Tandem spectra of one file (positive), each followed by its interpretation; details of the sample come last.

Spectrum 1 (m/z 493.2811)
strong (>30%): 155.1179 [C8H15N2O+] 265.0856 [C17H13O3+] 493.2809 [C28H37N4O4+ precursor]
medium (5-30%): 70.0654 [C4H8N+] 72.0810 [C4H10N+] 84.0809 [C5H10N+] 86.0965 [C5H12N+] 98.0964 [C6H12N+] 100.0756 [C5H10NO+] 112.1121 [C7H14N+] 119.0491 [C8H7O+] 120.0571 [C8H8O+•] 129.1021 [C6H13N2O+] 129.1386 [C7H17N2+] 212.1759 [C11H22N3O+] 214.1915 [C11H24N3O+] 229.2023 [C11H25N4O+] 251.0700 [C16H11O3+] 266.0887 322.1427 450.2388 [C26H32N3O4+] 464.2552 [C27H34N3O4+]
weak (<5%): 87.0442 [C4H7O2+] 169.1334 [C9H17N2O+] 187.1073 [C8H15N2O3+] 253.0848 419.1976 [C25H27N2O4+] 476.2540 [C28H34N3O4+]
Annotation: [M+H]+ of C28H36N4O4; a weak lead is O=C1C2c3cc(ccc3OC2c2ccc(O)cc2)C2CC(O)=NCCCN1CCCCNCCCN2 or something close to it. Eluted at 162 s.
Structure candidates for C28H36N4O4 [M+H]+, most likely first: O=C1C2c3cc(ccc3OC2c2ccc(O)cc2)C2CC(O)=NCCCN1CCCCNCCCN2: 0.35; O=C1CC2NCCCNCCCCN(CCCN1)C(=O)C=Cc1ccc(O)c(c1)Oc1ccc2cc1: 0.12; O=C1CC2NCCCNCCCCN(CCCN1)C(=O)C1c3c(cccc32)OC1c1ccc(O)cc1: 0.11; O=C1CC2NCCCCNCCCN(CCCN1)C(=O)C1c3cc2ccc3OC1c1ccc(O)cc1: 0.06; something else: 0.36

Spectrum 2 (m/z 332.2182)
strong (>30%): 86.0965 [C5H12N+] 173.1286 [C8H17N2O2+]
medium (5-30%): 60.0448 [C2H6NO+] 70.0655 [C4H8N+] 72.0811 [C4H10N+] 84.0808 [C5H10N+] 87.0554 [C3H7N2O+] 132.1020 [C6H14NO2+] 201.1234 [C9H17N2O3+]
weak (<5%): 129.1022 [C6H13N2O+] 174.1323 219.1340 [C9H19N2O4+]
Annotation: [M+H]+ of C15H29N3O5; a weak lead is Ser-Ile-Leu, CCC(C)C(NC(=O)C(N)CO)C(=O)NC(CC(C)C)C(=O)O or something close to it. Likely class: Carboxylic acids and derivatives. Eluted at 162 s.
Structure candidates for C15H29N3O5 [M+H]+, most likely first: Ser-Ile-Ile, CCC(C)C(NC(=O)C(NC(=O)C(N)CO)C(C)CC)C(=O)O: 0.16; Ser-Ile-Leu, CCC(C)C(NC(=O)C(N)CO)C(=O)NC(CC(C)C)C(=O)O: 0.10; Ser-Leu-Leu, CC(C)CC(NC(=O)C(CC(C)C)NC(=O)C(N)CO)C(=O)O: 0.04; Ser-Leu-Ile, CCC(C)C(NC(=O)C(CC(C)C)NC(=O)C(N)CO)C(=O)O: 0.04; something else: 0.66

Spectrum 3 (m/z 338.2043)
strong (>30%): 70.0654 [C4H8N+] 72.0810 [C4H10N+] 84.0809 [C5H10N+] 86.0965 [C5H12N+] 110.0711 [C5H8N3+] 120.0806 [C8H10N+] 129.1022 [C6H13N2O+] 147.0439 [C9H7O2+] 338.2033 [C15H29N3NaO4+ precursor]
medium (5-30%): 60.0449 [C2H6NO+] 84.0444 [C4H6NO+] 87.0554 [C3H7N2O+] 102.0549 [C4H8NO2+] 116.0706 [C5H10NO2+] 143.1178 [C7H15N2O+] 154.0838 [C6H13NNaO2+] 156.0764 [C6H10N3O2+] 178.0866 [C10H12NO2+] 225.1208 [C9H18N2NaO3+]
weak (<5%): 55.0547 [C4H7+] 124.0757 [C7H10NO+] 130.0498 [C5H8NO3+] 132.1014 [C6H14NO2+] 170.0603 [C11H8NO+] 171.1127 [C8H15N2O2+]
Annotation: C15H29N3NaO4+; most likely C15H29N3O4 as [M+Na]+. No structure assigned. Eluted at 163 s.

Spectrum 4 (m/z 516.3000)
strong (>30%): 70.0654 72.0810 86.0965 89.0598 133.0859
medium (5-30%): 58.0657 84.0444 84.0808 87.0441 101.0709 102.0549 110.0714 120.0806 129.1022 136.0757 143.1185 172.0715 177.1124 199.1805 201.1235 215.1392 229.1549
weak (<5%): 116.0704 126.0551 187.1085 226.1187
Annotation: Fragments with one fitting formula: 172.0715 C6H10N3O3+, 143.1185 C7H15N2O+, 136.0757 C8H10NO+, 133.0859 C6H13O3+, 129.1022 C6H13N2O+, 120.0806 C8H10N+, 110.0714 C5H8N3+, 102.0549 C4H8NO2+, 101.0709 C4H9N2O+, 89.0598 C4H9O2+, 87.0441 C4H7O2+, 86.0965 C5H12N+, 84.0808 C5H10N+, 84.0444 C4H6NO+, 72.0810 C4H10N+, 70.0654 C4H8N+, 58.0657 C3H8N+. Formula: undetermined. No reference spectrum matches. Eluted at 163 s.

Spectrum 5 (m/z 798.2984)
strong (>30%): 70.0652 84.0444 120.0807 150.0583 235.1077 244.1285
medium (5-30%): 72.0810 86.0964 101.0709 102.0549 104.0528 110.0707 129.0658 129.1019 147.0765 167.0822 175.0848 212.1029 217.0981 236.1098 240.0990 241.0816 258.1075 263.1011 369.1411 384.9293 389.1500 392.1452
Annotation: Fragments with one fitting formula: 147.0765 C5H11N2O3+, 129.0658 C5H9N2O2+, 120.0807 C8H10N+, 110.0707 C5H8N3+, 102.0549 C4H8NO2+, 101.0709 C4H9N2O+, 86.0964 C5H12N+, 84.0444 C4H6NO+, 72.0810 C4H10N+, 70.0652 C4H8N+. Formula: undetermined. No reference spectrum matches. Eluted at 164 s.

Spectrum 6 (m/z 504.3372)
strong (>30%): 89.0597 [C4H9O2+] 133.0859 [C6H13O3+]
medium (5-30%): 87.0441 [C4H7O2+] 177.1121 [C8H17O4+] 459.2800 [C20H43O11+]
weak (<5%): 504.3373 [C22H50NO11+ precursor]
Annotation: Tentatively CCOCCOCCOCCOCCOCCOCCOCCOCCOCCOCCO (C22H46O11, [M+NH4]+). Likely class: Organooxygen compounds. Eluted at 165 s.
Structure candidates for C22H46O11 [M+NH4]+, most likely first: CCOCCOCCOCCOCCOCCOCCOCCOCCOCCOCCO: 0.64; OCCOCCOCCOCCOCCCCOCCOCCOCCOCCOCCO: 0.03; something else: 0.33

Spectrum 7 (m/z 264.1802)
strong (>30%): 86.0965 [C5H12N+] 113.0596 [C6H9O2+] 120.0809 [C8H10N+]
medium (5-30%): 70.0655 [C4H8N+] 72.0813 [C4H10N+] 84.0809 [C5H10N+] 129.1024 240.0610
weak (<5%): 116.0706 [C5H10NO2+]
Annotation: Best ion formula, uncertain: C12H26NO5+. Eluted at 169 s.

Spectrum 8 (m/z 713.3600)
strong (>30%): 70.0654 [C4H8N+] 110.0714 [C5H8N3+] 141.1023 [C7H13N2O+] 169.0971 [C8H13N2O2+] 178.1341 [C10H16N3+] 223.1555 [C11H19N4O+] 251.1501 [C12H19N4O2+] 463.2186
medium (5-30%): 72.0810 [C4H10N+] 84.0809 [C5H10N+] 86.0966 [C5H12N+] 89.0598 120.0805 [C8H10N+] 129.1021 [C6H13N2O+] 136.0760 [C8H10NO+] 138.0660 [C6H8N3O+] 166.0862 [C9H12NO2+] 173.0921 [C7H13N2O3+] 187.1076 [C8H15N2O3+] 201.0864 [C8H13N2O4+] 231.1119 [C13H15N2O2+] 277.1176 [C14H17N2O4+] 298.1396 [C13H20N3O5+]
weak (<5%): 84.0444 [C4H6NO+] 102.0550 [C4H8NO2+] 133.0860 206.1284 [C11H16N3O+]
Annotation: C34H49N8O9+; most likely C34H48N8O9 as [M+H]+. No structure assigned. Likely class: Polypeptides. Eluted at 171 s.
Structure candidates for C34H48N8O9 [M+H]+, most likely first: CCC(C)C(NC(=O)C(N)Cc1cnc[nH]1)C(=O)N1CCCC1C(=O)NC(C)C(=O)NC(CCC(=O)O)C(=O)NC(Cc1ccccc1)C(=O)O (in silico): 0.11; CC(C)CC(NC(=O)C(N)Cc1cnc[nH]1)C(=O)N1CCCC1C(=O)NC(C)C(=O)NC(CCC(=O)O)C(=O)NC(Cc1ccccc1)C(=O)O (in silico): 0.03; something else: 0.86

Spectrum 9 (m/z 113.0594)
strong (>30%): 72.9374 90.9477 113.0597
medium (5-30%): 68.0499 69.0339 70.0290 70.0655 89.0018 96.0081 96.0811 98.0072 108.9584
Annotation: Composition C6H9O2+; not identified further. A better scan would help confirm this. Some main peaks are unassigned, so the spectrum may be mixed. Eluted at 171 s.

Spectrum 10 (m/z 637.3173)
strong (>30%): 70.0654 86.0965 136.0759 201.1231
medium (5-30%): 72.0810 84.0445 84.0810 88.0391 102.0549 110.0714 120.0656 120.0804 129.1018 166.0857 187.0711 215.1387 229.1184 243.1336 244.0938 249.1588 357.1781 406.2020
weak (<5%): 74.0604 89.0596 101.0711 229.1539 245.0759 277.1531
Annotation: Fragments with one fitting formula: 136.0759 C8H10NO+, 120.0804 C8H10N+, 120.0656 C4H10NO3+, 110.0714 C5H8N3+, 102.0549 C4H8NO2+, 88.0391 C3H6NO2+, 86.0965 C5H12N+, 84.0810 C5H10N+, 84.0445 C4H6NO+, 72.0810 C4H10N+, 70.0654 C4H8N+. Ranked ion formulas (unconfirmed): C28H49N2O14+, score 0.28. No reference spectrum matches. Eluted at 171 s.

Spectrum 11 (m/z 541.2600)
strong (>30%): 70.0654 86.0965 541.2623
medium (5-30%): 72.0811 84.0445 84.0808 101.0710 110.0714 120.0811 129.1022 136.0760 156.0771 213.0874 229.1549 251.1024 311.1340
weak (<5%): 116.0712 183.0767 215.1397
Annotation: Fragments with one fitting formula: 136.0760 C8H10NO+, 129.1022 C6H13N2O+, 120.0811 C8H10N+, 116.0712 C5H10NO2+, 110.0714 C5H8N3+, 101.0710 C4H9N2O+, 86.0965 C5H12N+, 84.0808 C5H10N+, 84.0445 C4H6NO+, 72.0811 C4H10N+, 70.0654 C4H8N+. Formula: undetermined. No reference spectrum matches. Eluted at 172 s.

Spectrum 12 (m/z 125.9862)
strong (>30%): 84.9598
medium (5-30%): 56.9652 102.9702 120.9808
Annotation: Probably not a sample metabolite as such: calcium adduct ion, CaC3H4NO2+. Eluted at 173 s.

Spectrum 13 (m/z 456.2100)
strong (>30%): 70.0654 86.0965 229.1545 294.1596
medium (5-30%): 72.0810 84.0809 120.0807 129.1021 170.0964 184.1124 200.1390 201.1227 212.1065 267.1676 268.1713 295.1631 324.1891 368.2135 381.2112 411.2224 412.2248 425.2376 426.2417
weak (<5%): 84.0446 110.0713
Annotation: Fragments with one fitting formula: 170.0964 C12H12N+, 129.1021 C6H13N2O+, 120.0807 C8H10N+, 86.0965 C5H12N+, 84.0809 C5H10N+, 72.0810 C4H10N+, 70.0654 C4H8N+. Formula: undetermined. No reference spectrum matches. Eluted at 173 s.

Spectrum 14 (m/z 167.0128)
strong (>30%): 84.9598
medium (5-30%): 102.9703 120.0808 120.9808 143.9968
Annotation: Probably not a sample metabolite as such: calcium adduct ion, CaC5H7N2O2+. Eluted at 175 s.

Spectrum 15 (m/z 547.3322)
strong (>30%): 89.0597 [C4H9O2+ (piece *CCOCCO)] 133.0859 [C6H13O3+ (piece *CCOCCOCCO)]
medium (5-30%): 87.0441 [C4H7O2+] 177.1121 [C8H17O4+ (piece *CCOCCOCCOCCO)]
Annotation: Likely dodecaethylene glycol, OCCOCCOCCOCCOCCOCCOCCOCCOCCOCCOCCOCCO (C24H50O13, [M+H]+). Likely class: Organooxygen compounds. Eluted at 177 s.
Structure candidates for C24H50O13 [M+H]+, most likely first: dodecaethylene glycol, OCCOCCOCCOCCOCCOCCOCCOCCOCCOCCOCCOCCO: 0.84; something else: 0.16

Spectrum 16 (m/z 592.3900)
strong (>30%): 89.0597 [C4H9O2+] 133.0859 [C6H13O3+]
medium (5-30%): 87.0441 [C4H7O2+] 177.1122 [C8H17O4+]
weak (<5%): 131.0703 [C6H11O3+]
Annotation: C26H58NO13+; most likely C26H54O13 as [M+NH4]+. No structure assigned. Likely class: Organooxygen compounds. Eluted at 178 s.
Structure candidates for C26H54O13 [M+NH4]+, most likely first: CCOCCOCCOCCOCCOCCOCCOCCOCCOCCOCCOCCOCCO: 0.43; OCCOCCOCCOCCOCCOCCCCOCCOCCOCCOCCOCCOCCO: 0.05; something else: 0.52

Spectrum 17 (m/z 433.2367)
strong (>30%): 85.0285 [C4H5O2+] 253.1432 [C14H21O4+] 433.2367 [C20H37N2O6S+ precursor]
medium (5-30%): 60.0812 [C3H10N+] 70.0654 [C4H8N+] 72.0810 [C4H10N+] 81.0700 [C6H9+] 84.0809 [C5H10N+] 86.0965 [C5H12N+] 89.0597 [C4H9O2+] 109.1011 [C8H13+] 122.0269 [C3H8NO2S+] 123.1168 [C9H15+] 126.0550 [C6H8NO2+] 130.0863 [C6H12NO2+] 133.0858 [C6H13O3+] 144.1019 [C7H14NO2+] 151.1118 [C10H15O+] 169.1223 [C10H17O2+] 188.0707 [C11H10NO2+] 201.1233 [C9H17N2O3+] 205.0973 [C11H13N2O2+] 298.2006 [C16H28NO4+]
weak (<5%): 67.0545 [C5H7+] 84.0445 [C4H6NO+] 133.1011 [C10H13+] 159.0919 [C10H11N2+]
Annotation: C20H37N2O6S+; most likely C20H36N2O6S as [M+H]+. No structure assigned. A better scan would help confirm this. Eluted at 180 s.
Structure candidates for C20H36N2O6S [M+H]+, most likely first: CCCCCC=CC(CC(=O)OC(CC(=O)[O-])C[N+](C)(C)C)SCC(N)C(=O)O (in silico): 0.12; CCCCCC=CC(CC(=O)OC(CCC(=O)[O-])[N+](C)(C)C)SCC(N)C(=O)O (in silico): 0.03; something else: 0.85

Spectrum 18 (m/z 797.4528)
strong (>30%): 70.0654 [C4H8N+] 72.0811 [C4H10N+] 86.0965 [C5H12N+] 212.1030 [C9H14N3O3+] 214.1184 [C9H16N3O3+] 471.2559
medium (5-30%): 84.0808 [C5H10N+] 110.0715 [C5H8N3+] 129.1026 [C6H13N2O+] 130.0497 [C5H8NO3+] 147.0765 [C5H11N2O3+] 184.1082 [C8H14N3O2+] 200.1386 [C9H18N3O2+] 260.1607 280.1664 [C14H22N3O3+] 325.1866
weak (<5%): 84.0443 [C4H6NO+] 120.0812 [C8H10N+] 136.0762 [C8H10NO+] 167.0818 [C8H11N2O2+] 297.1909 472.2609
Annotation: C35H61N10O11+; most likely C35H60N10O11 as [M+H]+. No structure assigned. Likely class: Polypeptides. Eluted at 184 s.

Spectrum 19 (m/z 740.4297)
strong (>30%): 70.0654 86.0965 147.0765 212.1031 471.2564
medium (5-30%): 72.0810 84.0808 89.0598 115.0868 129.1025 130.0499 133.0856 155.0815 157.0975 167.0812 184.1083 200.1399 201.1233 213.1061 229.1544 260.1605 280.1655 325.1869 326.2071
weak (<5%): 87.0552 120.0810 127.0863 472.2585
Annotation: Fragments with one fitting formula: 157.0975 C7H13N2O2+, 155.0815 C7H11N2O2+, 147.0765 C5H11N2O3+, 130.0499 C5H8NO3+, 129.1025 C6H13N2O+, 115.0868 C5H11N2O+, 89.0598 C4H9O2+, 86.0965 C5H12N+, 84.0808 C5H10N+, 72.0810 C4H10N+, 70.0654 C4H8N+. Formula: undetermined. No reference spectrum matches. Eluted at 184 s.

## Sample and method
Sample origin: Homo sapiens
Mass spectrometer: Q Exactive
Preparation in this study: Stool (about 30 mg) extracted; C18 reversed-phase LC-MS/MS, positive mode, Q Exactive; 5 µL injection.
Sample: material: feces; clinical group: inflammatory bowel disease; method: C18 reversed-phase, positive mode, Q Exactive
Project: SEED - Hyperbaric
